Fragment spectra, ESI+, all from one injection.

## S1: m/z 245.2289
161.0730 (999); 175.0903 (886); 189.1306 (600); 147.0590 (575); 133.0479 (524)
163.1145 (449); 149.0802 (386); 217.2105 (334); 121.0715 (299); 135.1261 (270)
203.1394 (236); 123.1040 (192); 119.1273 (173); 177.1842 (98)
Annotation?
Ion formula C18H29+; adduct and structure open. A better scan would help confirm this. Much of the strong signal is not assigned to this ion. RT = 12.3 min

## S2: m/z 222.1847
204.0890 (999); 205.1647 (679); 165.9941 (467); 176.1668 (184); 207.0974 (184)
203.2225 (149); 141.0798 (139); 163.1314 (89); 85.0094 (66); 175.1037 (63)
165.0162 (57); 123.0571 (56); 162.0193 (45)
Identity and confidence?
Ion formula probably C12H25NNaO+. Another ion of the same compound would help confirm this. Much of the strong signal is not assigned to this ion. RT = 12.6 min

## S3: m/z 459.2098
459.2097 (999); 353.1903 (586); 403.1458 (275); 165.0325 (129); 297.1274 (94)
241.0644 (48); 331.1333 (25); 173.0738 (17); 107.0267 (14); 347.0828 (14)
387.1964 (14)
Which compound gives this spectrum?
Formula candidates: C22H37O6P2+ (100% of fragment height). Mass differences fit C4H8 to 403.1458. RT = 12.6 min

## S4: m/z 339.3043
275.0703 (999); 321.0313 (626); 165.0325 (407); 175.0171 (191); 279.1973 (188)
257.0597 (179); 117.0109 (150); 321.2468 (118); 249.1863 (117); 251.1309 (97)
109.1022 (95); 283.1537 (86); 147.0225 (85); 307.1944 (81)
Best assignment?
By mass alone: 109.1022 C8H13+. RT = 13.2 min

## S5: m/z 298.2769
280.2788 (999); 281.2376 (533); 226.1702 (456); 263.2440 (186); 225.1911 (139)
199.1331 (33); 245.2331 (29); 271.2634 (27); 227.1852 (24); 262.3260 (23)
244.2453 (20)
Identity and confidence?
Ion formula probably C18H36NO2+. Much of the strong signal is not assigned to this ion. RT = 12.8 min

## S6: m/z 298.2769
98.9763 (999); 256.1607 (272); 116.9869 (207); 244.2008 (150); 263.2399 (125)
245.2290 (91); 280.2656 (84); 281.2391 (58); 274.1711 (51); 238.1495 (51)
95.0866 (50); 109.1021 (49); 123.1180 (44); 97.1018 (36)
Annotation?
Ion formula probably C18H36NO2+. RT = 12.8 min

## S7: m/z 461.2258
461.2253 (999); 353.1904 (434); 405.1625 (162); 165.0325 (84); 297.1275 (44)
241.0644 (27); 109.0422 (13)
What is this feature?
Formula candidates: C22H39O6P2+ (100% of fragment height). Mass differences fit C4H8 to 405.1625. RT = 12.9 min

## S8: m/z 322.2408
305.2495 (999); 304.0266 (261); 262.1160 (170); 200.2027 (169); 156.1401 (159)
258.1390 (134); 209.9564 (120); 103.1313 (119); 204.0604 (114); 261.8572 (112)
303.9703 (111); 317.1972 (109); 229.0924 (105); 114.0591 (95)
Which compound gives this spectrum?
Likely formula C19H31NO3 ([M+H]+, ion C19H32NO3+). RT = 12.9 min

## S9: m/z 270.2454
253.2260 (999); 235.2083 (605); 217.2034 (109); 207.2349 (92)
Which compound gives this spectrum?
Ion formula C16H32NO2+; adduct and structure open. Much of the strong signal is not assigned to this ion. RT = 12.9 min

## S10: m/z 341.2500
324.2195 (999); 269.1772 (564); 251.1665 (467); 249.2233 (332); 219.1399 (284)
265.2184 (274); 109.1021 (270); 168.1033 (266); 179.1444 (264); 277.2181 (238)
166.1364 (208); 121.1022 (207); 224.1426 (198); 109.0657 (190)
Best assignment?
By mass alone: 121.1022 C9H13+, 109.1021 C8H13+, 109.0657 C7H9O+. RT = 13.3 min

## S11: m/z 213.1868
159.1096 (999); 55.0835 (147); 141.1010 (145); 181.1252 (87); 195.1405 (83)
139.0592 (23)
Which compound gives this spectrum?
Ion formula C13H25O2+; adduct and structure open. A better scan would help confirm this. Much of the strong signal is not assigned to this ion. RT = 12.6 min

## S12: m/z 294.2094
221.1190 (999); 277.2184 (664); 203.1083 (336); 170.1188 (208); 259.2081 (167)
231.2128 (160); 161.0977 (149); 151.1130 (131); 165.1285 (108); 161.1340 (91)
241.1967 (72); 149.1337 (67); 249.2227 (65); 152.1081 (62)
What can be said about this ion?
Ion formula probably C17H28NO3+. A better scan would help confirm this. (p = 0.71). RT = 13.0 min.
Peak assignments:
  149.1337 C11H17+
  151.1130 C10H15O+
  152.1081 C9H14NO+
  161.0977 C11H13O+
  161.1340 C12H17+
  165.1285 C11H17O+
  170.1188 C9H16NO2+
  221.1190 C13H17O3+

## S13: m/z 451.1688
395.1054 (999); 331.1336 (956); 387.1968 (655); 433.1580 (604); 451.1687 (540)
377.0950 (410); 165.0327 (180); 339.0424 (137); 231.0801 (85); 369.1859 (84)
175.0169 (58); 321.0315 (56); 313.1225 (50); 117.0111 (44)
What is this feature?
Formula candidates: C19H33O8P2+ (100% of fragment height). If right, neutral C19H32O8P2, [M+H]+. Under C19H33O8P2+: fragment formulas: 433.1580 C19H31O7P2+, 395.1054 C15H25O8P2+, 377.0950 C15H23O7P2+, 369.1859 C19H30O5P+, 339.0424 C11H17O8P2+, 321.0315 C11H15O7P2+, 313.1225 C15H22O5P+, 231.0801 C10H16O4P+, 175.0169 C6H8O4P+, 165.0327 C5H10O4P+. Mass differences fit H2O to 433.1580, C4H8 to 395.1054. RT = 13.1 min

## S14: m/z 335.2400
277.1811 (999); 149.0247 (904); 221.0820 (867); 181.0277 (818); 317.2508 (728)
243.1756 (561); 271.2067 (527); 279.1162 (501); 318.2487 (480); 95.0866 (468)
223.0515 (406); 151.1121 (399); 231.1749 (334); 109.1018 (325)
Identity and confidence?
By mass alone: 109.1018 C8H13+, 95.0866 C7H11+. RT = 13.0 min

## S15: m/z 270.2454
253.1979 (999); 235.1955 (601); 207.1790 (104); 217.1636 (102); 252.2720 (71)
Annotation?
Ion formula probably C16H32NO2+. Much of the strong signal is not assigned to this ion. RT = 13.0 min

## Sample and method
Sample origin: Mus musculus
Mass spectrometer: LTQ Orbitrap Velos
Study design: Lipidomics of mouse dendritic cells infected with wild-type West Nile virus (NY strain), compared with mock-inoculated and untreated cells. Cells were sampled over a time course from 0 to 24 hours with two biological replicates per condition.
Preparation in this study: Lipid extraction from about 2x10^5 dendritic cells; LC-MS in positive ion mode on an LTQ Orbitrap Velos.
This injection: material: dendritic cells; method: lipidomics, positive mode, LTQ Orbitrap Velos; time: 24 h; treatment: West Nile virus wild type (WNV-NY)
Dataset: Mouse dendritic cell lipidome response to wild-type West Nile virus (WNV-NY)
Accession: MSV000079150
